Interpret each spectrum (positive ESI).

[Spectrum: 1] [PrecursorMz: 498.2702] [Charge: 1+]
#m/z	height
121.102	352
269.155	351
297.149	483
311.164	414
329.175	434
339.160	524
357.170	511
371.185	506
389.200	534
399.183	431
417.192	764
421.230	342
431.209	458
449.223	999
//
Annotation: Ion formula probably C25H40NO9+. Another ion of the same compound would help confirm this. RT = 9.9 min

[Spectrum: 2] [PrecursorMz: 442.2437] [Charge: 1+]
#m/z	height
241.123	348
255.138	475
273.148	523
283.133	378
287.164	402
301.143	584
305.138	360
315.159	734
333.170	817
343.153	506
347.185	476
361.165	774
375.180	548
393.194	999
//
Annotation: Ion C22H36NO8+, likely [M+NH4]+ of C22H32O8; structure open. RT = 9.7 min

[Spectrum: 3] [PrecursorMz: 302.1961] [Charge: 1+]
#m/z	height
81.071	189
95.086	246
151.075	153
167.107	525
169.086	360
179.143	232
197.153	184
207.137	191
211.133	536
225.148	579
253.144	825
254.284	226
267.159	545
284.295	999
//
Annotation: Ion C15H28NO5+, likely [M+NH4]+ of C15H24O5; structure open. Estimated probability 0.96. RT = 10.0 min.
Assigned peaks: 81.071 = C6H9+ | 95.086 = C7H11+ | 151.075 = C9H11O2+ (loss of C6H17NO3) | 167.107 = C10H15O2+ (loss of C5H13NO3) | 169.086 = C9H13O3+ (loss of C6H15NO2) | 179.143 = C12H19O+ (loss of C3H9NO4) | 197.153 = C12H21O2+ (loss of C3H7NO3) | 211.133 = C12H19O3+ (loss of C3H9NO2) | 253.144 = C14H21O4+ (loss of CH7NO)

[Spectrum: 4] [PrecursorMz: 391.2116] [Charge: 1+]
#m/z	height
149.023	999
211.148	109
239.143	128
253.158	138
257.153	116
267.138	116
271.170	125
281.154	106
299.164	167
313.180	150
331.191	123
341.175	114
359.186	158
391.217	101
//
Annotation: Ion C22H31O6+, likely [M+H]+ of C22H30O6; structure open. Estimated probability 0.85. RT = 10.1 min.
Assigned peaks: 149.023 = C8H5O3+ | 239.143 = C17H19O+ (loss of C5H12O5) | 271.170 = C18H23O2+ (loss of C4H8O4) | 281.154 = C19H21O2+ (loss of C3H10O4) | 299.164 = C19H23O3+ (loss of C3H8O3) | 313.180 = C20H25O3+ (loss of C2H6O3) | 331.191 = C20H27O4+ (loss of C2H4O2) | 341.175 = C21H25O4+ (loss of CH6O2) | 359.186 = C21H27O5+ (loss of CH4O) | 391.217 = C22H31O6+ (precursor)

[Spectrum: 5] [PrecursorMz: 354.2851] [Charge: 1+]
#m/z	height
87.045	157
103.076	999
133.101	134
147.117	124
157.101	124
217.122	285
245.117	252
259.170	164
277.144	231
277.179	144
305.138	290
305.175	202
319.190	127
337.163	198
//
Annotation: By mass alone: 147.117 C11H15+, 133.101 C10H13+, 103.076 C5H11O2+, 87.045 C4H7O2+. RT = 9.9 min

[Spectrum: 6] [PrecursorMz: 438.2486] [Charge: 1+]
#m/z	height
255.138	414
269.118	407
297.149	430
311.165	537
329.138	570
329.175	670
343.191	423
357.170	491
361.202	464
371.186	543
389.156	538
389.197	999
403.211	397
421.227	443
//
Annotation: Ion C23H36NO7+, likely [M+NH4]+ of C23H32O7; structure open. RT = 9.9 min

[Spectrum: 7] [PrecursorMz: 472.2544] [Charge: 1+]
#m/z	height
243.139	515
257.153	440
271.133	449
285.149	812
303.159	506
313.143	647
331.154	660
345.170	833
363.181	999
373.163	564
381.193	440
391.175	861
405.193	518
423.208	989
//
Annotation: The ion is C23H38NO9+. RT = 9.8 min

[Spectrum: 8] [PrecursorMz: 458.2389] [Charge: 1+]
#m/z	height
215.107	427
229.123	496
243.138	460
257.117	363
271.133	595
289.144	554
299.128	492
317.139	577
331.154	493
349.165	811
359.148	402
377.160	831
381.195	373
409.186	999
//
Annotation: Ion C22H36NO9+, likely [M+NH4]+ of C22H32O9; structure open. Estimated probability 0.87. RT = 9.7 min.
Assigned peaks: 215.107 = C14H15O2+ | 229.123 = C15H17O2+ | 243.138 = C16H19O2+ | 331.154 = C19H23O5+ (loss of C3H13NO4) | 349.165 = C19H25O6+ (loss of C3H11NO3) | 377.160 = C20H25O7+ (loss of C2H11NO2) | 409.186 = C21H29O8+ (loss of CH7NO)

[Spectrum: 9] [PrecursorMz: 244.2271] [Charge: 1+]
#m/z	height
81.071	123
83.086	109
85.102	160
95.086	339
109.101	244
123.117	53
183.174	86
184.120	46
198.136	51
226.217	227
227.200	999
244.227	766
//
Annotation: [M+H]+ of C14H29NO2; a weak lead is N-lauroylethanolamine, CCCCCCCCCCCC(=O)NCCO or something close to it. Estimated probability 0.52. RT = 9.8 min.
Assigned peaks: 81.071 = C6H9+ (loss of C8H21NO2) | 83.086 = C6H11+ (loss of C8H19NO2) | 85.102 = C6H13+ (loss of C8H17NO2) | 95.086 = C7H11+ (loss of C7H19NO2) | 109.101 = C8H13+ (loss of C6H17NO2) | 123.117 = C9H15+ (loss of C5H15NO2) | 183.174 = C12H23O+ (loss of C2H7NO) | 226.217 = C14H28NO+ (loss of H2O) | 227.200 = C14H27O2+ (loss of NH3) | 244.227 = C14H30NO2+ (precursor)
Ranked candidates for C14H29NO2 [M+H]+: N-lauroylethanolamine, CCCCCCCCCCCC(=O)NCCO: 0.52 | N-(3-hydroxypropyl)undecanamide, CCCCCCCCCCC(=O)NCCCO: 0.11 | 2-aminoethyl dodecanoate, CCCCCCCCCCCC(=O)OCCN: 0.05 | none of these: 0.32

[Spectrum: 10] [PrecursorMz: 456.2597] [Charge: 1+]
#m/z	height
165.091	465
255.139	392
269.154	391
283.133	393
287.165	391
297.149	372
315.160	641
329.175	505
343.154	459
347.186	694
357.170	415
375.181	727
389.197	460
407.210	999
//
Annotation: Ion C23H38NO8+, likely [M+NH4]+ of C23H34O8; structure open. Estimated probability 0.95. RT = 10.0 min.
Assigned peaks: 165.091 = C10H13O2+ | 329.175 = C20H25O4+ (loss of C3H13NO4) | 343.154 = C20H23O5+ (loss of C3H15NO3) | 347.186 = C20H27O5+ (loss of C3H11NO3) | 357.170 = C21H25O5+ (loss of C2H13NO3) | 375.181 = C21H27O6+ (loss of C2H11NO2) | 389.197 = C22H29O6+ (loss of CH9NO2)

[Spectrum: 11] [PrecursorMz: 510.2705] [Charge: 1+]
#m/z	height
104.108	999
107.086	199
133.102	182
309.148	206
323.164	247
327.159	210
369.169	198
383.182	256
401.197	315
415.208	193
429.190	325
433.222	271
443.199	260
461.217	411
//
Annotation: Ion formula probably C26H40NO9+. A better scan would help confirm this. Estimated probability 0.66. RT = 10.0 min.
Assigned peaks: 107.086 = C8H11+ | 133.102 = C10H13+ | 401.197 = C23H29O6+ (loss of C3H11NO3) | 433.222 = C24H33O7+ (loss of C2H7NO2)

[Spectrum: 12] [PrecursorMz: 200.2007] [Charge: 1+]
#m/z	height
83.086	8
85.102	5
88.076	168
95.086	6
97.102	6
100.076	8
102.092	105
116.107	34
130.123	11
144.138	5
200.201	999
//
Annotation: Likely Dodecanamide, CCCCCCCCCCCC(N)=O or a close isomer (C12H25NO, [M+H]+). Estimated probability 0.82. RT = 10.1 min.
Assigned peaks: 83.086 = C6H11+ (loss of C6H15NO) | 88.076 = C4H10NO+ (loss of C8H16) | 100.076 = C5H10NO+ (loss of C7H16) | 102.092 = C5H12NO+ (loss of C7H14) | 116.107 = C6H14NO+ (loss of C6H12) | 130.123 = C7H16NO+ (loss of C5H10) | 200.201 = C12H26NO+ (precursor)
Ranked candidates for C12H25NO [M+H]+: Dodecanamide, CCCCCCCCCCCC(N)=O: 0.82 | none of these: 0.18

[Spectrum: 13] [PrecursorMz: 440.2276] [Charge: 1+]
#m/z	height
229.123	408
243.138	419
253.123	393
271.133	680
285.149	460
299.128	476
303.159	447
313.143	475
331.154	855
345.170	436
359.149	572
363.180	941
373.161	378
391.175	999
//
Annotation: Ion C22H34NO8+, likely [M+NH4]+ of C22H30O8; structure open. Estimated probability 0.97. RT = 9.8 min.
Assigned peaks: 229.123 = C15H17O2+ | 243.138 = C16H19O2+ (loss of C6H15NO6) | 303.159 = C18H23O4+ (loss of C4H11NO4) | 313.143 = C19H21O4+ (loss of C3H13NO4) | 331.154 = C19H23O5+ (loss of C3H11NO3) | 345.170 = C20H25O5+ (loss of C2H9NO3)

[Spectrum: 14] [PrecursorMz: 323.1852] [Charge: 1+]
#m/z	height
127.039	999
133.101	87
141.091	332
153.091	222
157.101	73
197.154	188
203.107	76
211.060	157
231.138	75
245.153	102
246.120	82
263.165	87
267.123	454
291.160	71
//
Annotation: Ion C18H27O5+, likely [M+H]+ of C18H26O5; structure open. Estimated probability 0.86. RT = 9.9 min.
Assigned peaks: 127.039 = C6H7O3+ (loss of C12H20O2) | 133.101 = C10H13+ (loss of C8H14O5) | 141.091 = C8H13O2+ (loss of C10H14O3) | 153.091 = C9H13O2+ (loss of C9H14O3) | 157.101 = C12H13+ (loss of C6H14O5) | 197.154 = C12H21O2+ (loss of C6H6O3) | 203.107 = C13H15O2+ (loss of C5H12O3) | 211.060 = C10H11O5+ (loss of C8H16) | 263.165 = C16H23O3+ (loss of C2H4O2) | 291.160 = C17H23O4+ (loss of CH4O)

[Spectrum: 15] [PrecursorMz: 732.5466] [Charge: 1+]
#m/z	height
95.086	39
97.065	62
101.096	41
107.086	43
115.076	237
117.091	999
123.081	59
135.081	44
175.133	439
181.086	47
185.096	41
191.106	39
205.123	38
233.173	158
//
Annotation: [M+NH4]+ of C36H74O13, probably PPG (12), CC(O)COC(C)COC(C)COC(C)COC(C)COC(C)COC(C)COC(C)COC(C)COC(C)COC(C)COC(C)CO. Estimated probability 0.85. RT = 9.9 min.
Assigned peaks: 97.065 = C6H9O+ | 101.096 = C6H13O+ | 107.086 = C8H11+ | 115.076 = C6H11O2+ | 117.091 = C6H13O2+ | 123.081 = C8H11O+ | 135.081 = C9H11O+ | 175.133 = C9H19O3+ | 181.086 = C10H13O3+ | 185.096 = C13H13O+
Ranked candidates for C36H74O13 [M+NH4]+: PPG (12), CC(O)COC(C)COC(C)COC(C)COC(C)COC(C)COC(C)COC(C)COC(C)COC(C)COC(C)COC(C)CO: 0.85 | none of these: 0.15

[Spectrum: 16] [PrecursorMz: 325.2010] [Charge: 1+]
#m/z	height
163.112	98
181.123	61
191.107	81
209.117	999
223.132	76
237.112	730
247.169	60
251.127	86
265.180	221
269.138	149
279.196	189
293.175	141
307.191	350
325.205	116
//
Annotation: Ion C18H29O5+, likely [M+H]+ of C18H28O5; structure open. Estimated probability 0.87. RT = 9.7 min.
Assigned peaks: 163.112 = C11H15O+ (loss of C7H14O4) | 181.123 = C11H17O2+ (loss of C7H12O3) | 191.107 = C12H15O2+ (loss of C6H14O3) | 209.117 = C12H17O3+ (loss of C6H12O2) | 237.112 = C13H17O4+ (loss of C5H12O) | 247.169 = C16H23O2+ (loss of C2H6O3) | 265.180 = C16H25O3+ (loss of C2H4O2) | 269.138 = C14H21O5+ (loss of C4H8) | 279.196 = C17H27O3+ (loss of CH2O2) | 293.175 = C17H25O4+ (loss of CH4O) | 307.191 = C18H27O4+ (loss of H2O) | 325.205 = C18H29O5+ (precursor)

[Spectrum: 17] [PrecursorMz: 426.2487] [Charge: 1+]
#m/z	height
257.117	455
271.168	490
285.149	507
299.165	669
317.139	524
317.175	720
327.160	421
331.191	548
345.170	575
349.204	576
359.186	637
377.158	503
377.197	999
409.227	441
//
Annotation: Ion C22H36NO7+, likely [M+NH4]+ of C22H32O7; structure open. RT = 9.9 min

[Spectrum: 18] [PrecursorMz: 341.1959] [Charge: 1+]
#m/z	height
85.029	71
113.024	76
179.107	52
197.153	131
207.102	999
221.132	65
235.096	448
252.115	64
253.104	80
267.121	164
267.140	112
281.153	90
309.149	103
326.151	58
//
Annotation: Ion C18H29O6+, likely [M+H]+ of C18H28O6; structure open. Estimated probability 0.86. RT = 9.9 min.
Assigned peaks: 85.029 = C4H5O2+ | 113.024 = C5H5O3+ | 179.107 = C11H15O2+ (loss of C7H14O4) | 197.153 = C12H21O2+ (loss of C6H8O4) | 207.102 = C12H15O3+ (loss of C6H14O3) | 221.132 = C17H17+ (loss of CH12O6)

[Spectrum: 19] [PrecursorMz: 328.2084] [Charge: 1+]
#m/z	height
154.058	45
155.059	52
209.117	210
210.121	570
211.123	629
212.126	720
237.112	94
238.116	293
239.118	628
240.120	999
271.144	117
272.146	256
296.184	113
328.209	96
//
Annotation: Losses from the precursor: CH4O to 296.184, C4H8 to 272.146. RT = 10.1 min

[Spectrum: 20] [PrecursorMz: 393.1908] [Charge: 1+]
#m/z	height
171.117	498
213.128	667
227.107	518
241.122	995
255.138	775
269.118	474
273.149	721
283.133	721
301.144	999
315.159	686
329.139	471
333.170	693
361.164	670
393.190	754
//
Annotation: Ion C21H29O7+, likely [M+H]+ of C21H28O7; structure open. Estimated probability 0.84. RT = 9.7 min.
Assigned peaks: 171.117 = C13H15+ | 213.128 = C15H17O+ (loss of C6H12O6) | 227.107 = C15H15O2+ (loss of C6H14O5) | 241.122 = C16H17O2+ (loss of C5H12O5) | 255.138 = C17H19O2+ (loss of C4H10O5) | 273.149 = C17H21O3+ (loss of C4H8O4) | 283.133 = C18H19O3+ (loss of C3H10O4) | 301.144 = C18H21O4+ (loss of C3H8O3) | 315.159 = C19H23O4+ (loss of C2H6O3) | 329.139 = C19H21O5+ (loss of C2H8O2) | 333.170 = C19H25O5+ (loss of C2H4O2) | 393.190 = C21H29O7+ (precursor)

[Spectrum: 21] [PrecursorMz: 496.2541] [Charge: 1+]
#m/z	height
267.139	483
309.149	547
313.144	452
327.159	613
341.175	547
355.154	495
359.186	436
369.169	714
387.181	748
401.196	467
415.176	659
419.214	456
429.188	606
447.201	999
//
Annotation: Ion C25H38NO9+, likely [M+NH4]+ of C25H34O9; structure open. RT = 9.6 min

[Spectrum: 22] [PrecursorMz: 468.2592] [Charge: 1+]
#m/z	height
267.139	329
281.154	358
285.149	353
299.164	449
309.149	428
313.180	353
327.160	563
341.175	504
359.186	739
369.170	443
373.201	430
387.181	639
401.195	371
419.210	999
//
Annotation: Ion C24H38NO8+, likely [M+NH4]+ of C24H34O8; structure open. RT = 10.0 min

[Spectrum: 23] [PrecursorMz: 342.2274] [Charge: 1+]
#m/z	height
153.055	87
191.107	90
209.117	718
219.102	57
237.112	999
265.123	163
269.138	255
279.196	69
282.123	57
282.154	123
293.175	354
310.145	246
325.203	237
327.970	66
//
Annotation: Ion C18H32NO5+, likely [M+NH4]+ of C18H28O5; structure open. Estimated probability 0.89. RT = 10.1 min.
Assigned peaks: 153.055 = C8H9O3+ (loss of C10H23NO2) | 209.117 = C12H17O3+ (loss of C6H15NO2) | 269.138 = C14H21O5+ (loss of C4H11N) | 279.196 = C17H27O3+ (loss of CH5NO2) | 293.175 = C17H25O4+ (loss of CH7NO) | 325.203 = C18H29O5+ (loss of NH3)

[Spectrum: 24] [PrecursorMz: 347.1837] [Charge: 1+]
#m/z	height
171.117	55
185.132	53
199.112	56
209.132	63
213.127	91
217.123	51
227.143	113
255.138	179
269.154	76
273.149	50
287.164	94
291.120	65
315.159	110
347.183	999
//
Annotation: Losses from the precursor: CH4O to 315.159, C2H4O2 to 287.164, C6H10O5 to 185.132. By mass alone: 171.117 C13H15+. RT = 10.1 min

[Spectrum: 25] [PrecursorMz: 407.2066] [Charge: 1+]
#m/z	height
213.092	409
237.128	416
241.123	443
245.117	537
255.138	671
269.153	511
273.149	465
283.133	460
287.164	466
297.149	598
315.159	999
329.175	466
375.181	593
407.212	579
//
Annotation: Unassigned. RT = 9.7 min

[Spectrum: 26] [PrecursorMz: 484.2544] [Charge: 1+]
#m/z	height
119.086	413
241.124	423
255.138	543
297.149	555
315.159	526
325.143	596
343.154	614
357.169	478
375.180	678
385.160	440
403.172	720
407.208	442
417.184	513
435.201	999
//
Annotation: Ion C24H38NO9+, likely [M+NH4]+ of C24H34O9; structure open. RT = 10.0 min

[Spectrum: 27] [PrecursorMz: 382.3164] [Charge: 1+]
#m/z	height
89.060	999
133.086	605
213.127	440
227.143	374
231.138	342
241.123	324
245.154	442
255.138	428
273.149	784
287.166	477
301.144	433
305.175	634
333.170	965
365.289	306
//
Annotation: Ion C19H44NO6+, likely [M+NH4]+ of C19H40O6; structure open. Some main peaks are unassigned, so the spectrum may be mixed. RT = 10.0 min

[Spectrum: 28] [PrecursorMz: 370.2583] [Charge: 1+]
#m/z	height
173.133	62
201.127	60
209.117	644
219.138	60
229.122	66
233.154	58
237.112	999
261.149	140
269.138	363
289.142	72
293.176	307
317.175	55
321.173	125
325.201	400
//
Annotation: Ion formula probably C20H36NO5+. RT = 10.1 min

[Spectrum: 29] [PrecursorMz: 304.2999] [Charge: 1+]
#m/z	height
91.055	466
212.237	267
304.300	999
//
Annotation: Benzododecinium, CCCCCCCCCCCC[N+](C)(C)Cc1ccccc1 or a close isomer (C21H38N, [M]+). Estimated probability 0.97. RT = 10.0 min.
Assigned peaks: 91.055 = C7H7+ | 212.237 = C14H30N+ (loss of C7H8) | 304.300 = C21H38N+ (precursor)
Ranked candidates for C21H38N [M]+: Benzododecinium, CCCCCCCCCCCC[N+](C)(C)Cc1ccccc1: 0.97 | none of these: 0.03

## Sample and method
Source given for the study: environmental samples
Acquired on: Q Exactive
Preparation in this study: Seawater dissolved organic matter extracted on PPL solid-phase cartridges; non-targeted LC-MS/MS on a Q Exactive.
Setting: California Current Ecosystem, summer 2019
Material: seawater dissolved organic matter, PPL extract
Extract: PPL solid-phase extraction
Study: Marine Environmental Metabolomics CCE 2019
